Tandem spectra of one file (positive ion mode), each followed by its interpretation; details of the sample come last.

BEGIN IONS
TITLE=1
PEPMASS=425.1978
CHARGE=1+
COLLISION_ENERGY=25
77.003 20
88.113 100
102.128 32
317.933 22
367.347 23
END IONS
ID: Small ions: 102.128 C6H16N+, 88.113 C5H14N+. Observed at 20.1 min.

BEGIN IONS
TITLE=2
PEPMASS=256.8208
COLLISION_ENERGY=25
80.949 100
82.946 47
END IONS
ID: Reads as inorganic or metal-containing ion. This scan alone may not settle the call. Estimated probability 0.78. Observed at 20.1 min.

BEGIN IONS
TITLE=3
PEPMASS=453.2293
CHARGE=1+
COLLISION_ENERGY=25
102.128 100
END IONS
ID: Small ions: 102.128 C6H16N+. Observed at 20.1 min.

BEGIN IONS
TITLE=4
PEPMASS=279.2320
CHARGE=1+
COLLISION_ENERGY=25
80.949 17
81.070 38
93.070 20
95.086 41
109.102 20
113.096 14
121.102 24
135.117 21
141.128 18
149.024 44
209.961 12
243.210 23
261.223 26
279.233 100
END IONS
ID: Composition C18H31O2+; not identified further. Estimated probability 1.00. Observed at 20.1 min.
Peak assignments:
81.070 = C6H9+ (loss of C12H22O2)
93.070 = C7H9+ (loss of C11H22O2)
95.086 = C7H11+ (loss of C11H20O2)
109.102 = C8H13+ (loss of C10H18O2)
113.096 = C7H13O+ (loss of C11H18O)
121.102 = C9H13+ (loss of C9H18O2)
135.117 = C10H15+ (loss of C8H16O2)
141.128 = C9H17O+ (loss of C9H14O)
261.223 = C18H29O+ (loss of H2O)
279.233 = C18H31O2+ precursor

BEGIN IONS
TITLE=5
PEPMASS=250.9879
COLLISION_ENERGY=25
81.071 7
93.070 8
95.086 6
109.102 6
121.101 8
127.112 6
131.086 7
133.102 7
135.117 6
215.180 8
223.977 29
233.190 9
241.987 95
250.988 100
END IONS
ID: Mass differences fit HCN to 223.977. The spectrum may be mixed. Observed at 20.1 min.

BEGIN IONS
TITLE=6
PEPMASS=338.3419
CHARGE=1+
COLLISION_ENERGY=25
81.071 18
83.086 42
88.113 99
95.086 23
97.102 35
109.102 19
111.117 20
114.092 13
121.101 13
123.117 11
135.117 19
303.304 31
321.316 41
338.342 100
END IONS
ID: Ion C22H44NO+, likely [M+H]+ of C22H43NO; structure open. Likely class: Fatty Acyls. Estimated probability 0.94. Observed at 20.1 min.
Peak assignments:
81.071 = C6H9+
83.086 = C6H11+
88.113 = C5H14N+
95.086 = C7H11+
97.102 = C7H13+
109.102 = C8H13+
111.117 = C8H15+
114.092 = C6H12NO+
121.101 = C9H13+
123.117 = C9H15+
135.117 = C10H15+
321.316 = C22H41O+ (loss of NH3)
338.342 = C22H44NO+ precursor

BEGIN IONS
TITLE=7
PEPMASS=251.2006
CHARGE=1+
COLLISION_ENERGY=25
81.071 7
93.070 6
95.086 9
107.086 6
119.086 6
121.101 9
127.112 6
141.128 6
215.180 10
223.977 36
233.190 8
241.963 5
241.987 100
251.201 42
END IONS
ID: Composition C16H27O2+; not identified further. The spectrum may be mixed. Observed at 20.2 min.

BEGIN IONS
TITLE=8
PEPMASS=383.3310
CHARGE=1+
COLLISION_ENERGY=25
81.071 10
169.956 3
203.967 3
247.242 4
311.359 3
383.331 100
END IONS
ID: Ion formula probably C27H43O+. Likely class: Steroids and steroid derivatives. Estimated probability 0.88. Observed at 20.2 min.
Peak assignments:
81.071 = C6H9+
247.242 = C18H31+ (loss of C9H12O)
383.331 = C27H43O+ precursor
Chance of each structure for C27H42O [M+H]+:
3,5-cholestadien-7-one, CC(C)CCCC(C)C1CCC2C3C(=O)C=C4C=CCCC4(C)C3CCC12C (0.38)
not listed (0.62)

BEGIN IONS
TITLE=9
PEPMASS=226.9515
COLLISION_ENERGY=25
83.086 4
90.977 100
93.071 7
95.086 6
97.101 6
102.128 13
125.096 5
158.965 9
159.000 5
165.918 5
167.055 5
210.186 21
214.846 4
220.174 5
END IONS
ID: Probably not a sample metabolite as such: salt cluster ion, C3HO4F3Na3+. Estimated probability 0.97. Observed at 20.2 min.

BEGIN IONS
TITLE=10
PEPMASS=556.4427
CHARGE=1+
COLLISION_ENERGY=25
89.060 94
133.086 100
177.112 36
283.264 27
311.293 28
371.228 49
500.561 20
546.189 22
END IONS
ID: [M+NH4]+ of C28H58O9; probably Octaethylene glycol monododecyl ether, CCCCCCCCCCCCOCCOCCOCCOCCOCCOCCOCCOCCO or a near isomer. Likely class: Organooxygen compounds. Estimated probability 0.73. Observed at 20.2 min.
Peak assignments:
89.060 = C4H9O2+
133.086 = C6H13O3+
177.112 = C8H17O4+
283.264 = C18H35O2+
Chance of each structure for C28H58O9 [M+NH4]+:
Octaethylene glycol monododecyl ether, CCCCCCCCCCCCOCCOCCOCCOCCOCCOCCOCCOCCO (0.73)
not listed (0.27)

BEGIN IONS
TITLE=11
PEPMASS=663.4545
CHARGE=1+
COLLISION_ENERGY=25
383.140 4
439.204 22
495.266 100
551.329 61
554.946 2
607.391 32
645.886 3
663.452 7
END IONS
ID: Likely Tris(2,4-di-tert-butylphenyl)phosphate, CC(C)(C)c1ccc(OP(=O)(Oc2ccc(C(C)(C)C)cc2C(C)(C)C)Oc2ccc(C(C)(C)C)cc2C(C)(C)C)c(C(C)(C)C)c1 (C42H63O4P, [M+H]+). Observed at 20.2 min.

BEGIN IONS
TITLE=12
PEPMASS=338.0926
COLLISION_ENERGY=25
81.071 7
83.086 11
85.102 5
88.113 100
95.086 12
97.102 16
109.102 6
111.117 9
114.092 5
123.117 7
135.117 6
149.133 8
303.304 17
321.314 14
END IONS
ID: Small ions: 123.117 C9H15+, 114.092 C6H12NO+, 111.117 C8H15+, 109.102 C8H13+, 97.102 C7H13+, 95.086 C7H11+, 88.113 C5H14N+, 85.102 C6H13+, 83.086 C6H11+, 81.071 C6H9+. The spectrum may be mixed. Observed at 20.2 min.

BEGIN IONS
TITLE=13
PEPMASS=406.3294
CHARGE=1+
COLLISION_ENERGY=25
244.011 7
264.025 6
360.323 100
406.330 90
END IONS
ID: Ion formula probably C23H45NNaO3+. This scan alone may not settle the call. Observed at 20.2 min.

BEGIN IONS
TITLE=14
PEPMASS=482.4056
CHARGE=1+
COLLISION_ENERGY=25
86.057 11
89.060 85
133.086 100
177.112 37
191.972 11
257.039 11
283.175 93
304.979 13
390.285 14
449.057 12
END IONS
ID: Ion C25H56NO7+, likely [M+NH4]+ of C25H52O7; structure open. Observed at 20.2 min.

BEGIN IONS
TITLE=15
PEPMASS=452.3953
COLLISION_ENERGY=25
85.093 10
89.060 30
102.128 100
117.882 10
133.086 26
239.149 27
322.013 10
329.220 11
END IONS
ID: Ion formula probably C24H54NO6+. Estimated probability 0.85. Observed at 20.2 min.
Peak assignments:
239.149 = C10H23O6+

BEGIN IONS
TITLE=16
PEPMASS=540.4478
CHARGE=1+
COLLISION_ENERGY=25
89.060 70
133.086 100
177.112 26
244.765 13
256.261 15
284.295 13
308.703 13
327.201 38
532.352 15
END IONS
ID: [M+NH4]+ of C28H58O8; a weak lead is CCCCCCCCCCCCCCOCCOCCOCCOCCOCCOCCOCCO or something close to it. Likely class: Organooxygen compounds. Estimated probability 0.58. Observed at 20.2 min.
Peak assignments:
284.295 = C18H38NO+
Chance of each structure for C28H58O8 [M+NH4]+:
CCCCCCCCCCCCCCOCCOCCOCCOCCOCCOCCOCCO (0.58)
not listed (0.42)

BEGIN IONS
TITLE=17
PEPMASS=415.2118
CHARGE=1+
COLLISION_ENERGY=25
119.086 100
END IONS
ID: Ion formula probably C24H31O6+. Estimated probability 0.87. Observed at 20.2 min.
Peak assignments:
119.086 = C9H11+
Chance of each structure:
Dimethyldibenzylidene sorbitol, Cc1ccc(C2OC3COC(c4ccc(C)c(C)c4)OC3C(C(O)CO)O2)cc1C as [M+H]+ (0.25)
Schizandrin, COc1cc2c(c(OC)c1OC)-c1c(cc(OC)c(OC)c1OC)CC(C)(O)C(C)C2 as [M+H-H2O]+ (0.05)
CCc1ccc(C2OC3COC(c4ccc(CC)cc4)OC3C(C(O)CO)O2)cc1 as [M+H]+ (0.04)
not listed (0.66)

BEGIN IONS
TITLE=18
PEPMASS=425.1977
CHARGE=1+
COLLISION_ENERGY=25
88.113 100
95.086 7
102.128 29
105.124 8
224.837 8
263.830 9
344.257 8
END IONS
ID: Small ions: 102.128 C6H16N+, 95.086 C7H11+, 88.113 C5H14N+. Formula candidates: C26H25N4O2+ 0.35. Observed at 20.2 min.

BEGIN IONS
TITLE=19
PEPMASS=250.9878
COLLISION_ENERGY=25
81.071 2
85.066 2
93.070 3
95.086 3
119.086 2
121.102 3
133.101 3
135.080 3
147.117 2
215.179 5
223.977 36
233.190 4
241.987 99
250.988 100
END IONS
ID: Reads as inorganic or metal-containing ion. This scan alone may not settle the call. Estimated probability 0.78. The spectrum may be mixed. Observed at 20.2 min.

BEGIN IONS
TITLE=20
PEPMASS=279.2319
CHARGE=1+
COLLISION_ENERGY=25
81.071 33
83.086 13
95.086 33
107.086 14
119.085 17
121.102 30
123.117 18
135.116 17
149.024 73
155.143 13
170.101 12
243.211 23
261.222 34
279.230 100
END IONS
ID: Mass differences fit H2O to 261.222, 2 H2O to 243.211. Small ions: 123.117 C9H15+, 121.102 C9H13+, 107.086 C8H11+, 95.086 C7H11+, 83.086 C6H11+, 81.071 C6H9+. Observed at 20.2 min.

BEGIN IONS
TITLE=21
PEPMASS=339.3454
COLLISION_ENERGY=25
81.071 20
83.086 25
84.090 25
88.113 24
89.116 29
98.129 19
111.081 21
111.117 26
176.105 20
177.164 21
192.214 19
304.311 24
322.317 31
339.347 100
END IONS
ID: Composition C22H44NO+; not identified further. What was isolated is the M+1 isotope of that ion. Observed at 20.3 min.

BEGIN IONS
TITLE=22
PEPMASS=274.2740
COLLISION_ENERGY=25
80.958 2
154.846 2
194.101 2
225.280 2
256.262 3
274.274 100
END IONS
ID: Ion formula probably C16H36NO2+. This scan alone may not settle the call. Observed at 20.3 min.

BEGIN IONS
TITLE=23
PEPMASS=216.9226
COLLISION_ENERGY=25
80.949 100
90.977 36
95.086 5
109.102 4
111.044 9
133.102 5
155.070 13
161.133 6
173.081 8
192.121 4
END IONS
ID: Probably not a sample metabolite as such: salt cluster ion, C2H2O4ClNa4+. Estimated probability 0.97. Observed at 20.3 min.

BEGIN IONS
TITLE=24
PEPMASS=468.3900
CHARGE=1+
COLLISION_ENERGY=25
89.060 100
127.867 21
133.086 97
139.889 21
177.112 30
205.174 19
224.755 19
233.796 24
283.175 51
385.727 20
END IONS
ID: Ion formula probably C24H54NO7+. This scan alone may not settle the call. Estimated probability 0.73. Observed at 20.3 min.
Chance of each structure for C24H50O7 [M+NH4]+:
Hexaethylene glycol monododecyl ether, CCCCCCCCCCCCOCCOCCOCCOCCOCCOCCO (0.22)
not listed (0.78)

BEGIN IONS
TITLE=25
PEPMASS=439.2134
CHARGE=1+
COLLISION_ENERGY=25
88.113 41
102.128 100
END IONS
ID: Formula candidates: C27H27N4O2+ 0.63. Top candidate: [M+H]+ of C27H26N4O2. Assuming C27H27N4O2+: assigned ions: 102.128 C6H16N+, 88.113 C5H14N+. Observed at 20.3 min.

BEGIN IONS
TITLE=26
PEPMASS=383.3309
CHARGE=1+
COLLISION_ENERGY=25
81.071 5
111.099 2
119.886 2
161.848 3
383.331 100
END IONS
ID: Ion formula probably C27H43O+. Observed at 20.3 min.

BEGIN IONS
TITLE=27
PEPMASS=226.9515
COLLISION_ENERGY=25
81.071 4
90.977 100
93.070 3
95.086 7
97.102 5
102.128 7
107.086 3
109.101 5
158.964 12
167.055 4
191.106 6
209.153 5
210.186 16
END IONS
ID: Probably not a sample metabolite as such: salt cluster ion, C3HO4F3Na3+. Estimated probability 0.97. Observed at 20.3 min.

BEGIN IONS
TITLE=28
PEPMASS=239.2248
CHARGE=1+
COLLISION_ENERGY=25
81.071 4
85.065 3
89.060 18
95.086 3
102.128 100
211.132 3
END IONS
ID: Small ions: 102.128 C6H16N+. The spectrum may be mixed. Observed at 20.3 min.

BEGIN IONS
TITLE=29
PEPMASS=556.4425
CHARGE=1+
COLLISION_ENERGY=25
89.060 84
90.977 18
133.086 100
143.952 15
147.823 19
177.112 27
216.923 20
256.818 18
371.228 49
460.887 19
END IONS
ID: [M+NH4]+ of C28H58O9; a weak lead is Octaethylene glycol monododecyl ether, CCCCCCCCCCCCOCCOCCOCCOCCOCCOCCOCCOCCO or something close to it. Likely class: Organooxygen compounds. This scan alone may not settle the call. Estimated probability 0.66. Observed at 20.3 min.
Peak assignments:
89.060 = C4H9O2+
133.086 = C6H13O3+
177.112 = C8H17O4+
Chance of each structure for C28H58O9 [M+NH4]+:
Octaethylene glycol monododecyl ether, CCCCCCCCCCCCOCCOCCOCCOCCOCCOCCOCCOCCO (0.66)
not listed (0.34)

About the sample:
Instrument: Thermo Q Exactive Orbitrap
Method: positive ion mode
Run type: pooled QC
Run details: material: Renal cancer cells (RCC4); sample source: Renal cancer cells (RCC4) Factor Value[Ion; chromatography: Reversed phase; ACQUITY UPLC CSH C18 (150 x 2.1mm,1.7um)
Dataset: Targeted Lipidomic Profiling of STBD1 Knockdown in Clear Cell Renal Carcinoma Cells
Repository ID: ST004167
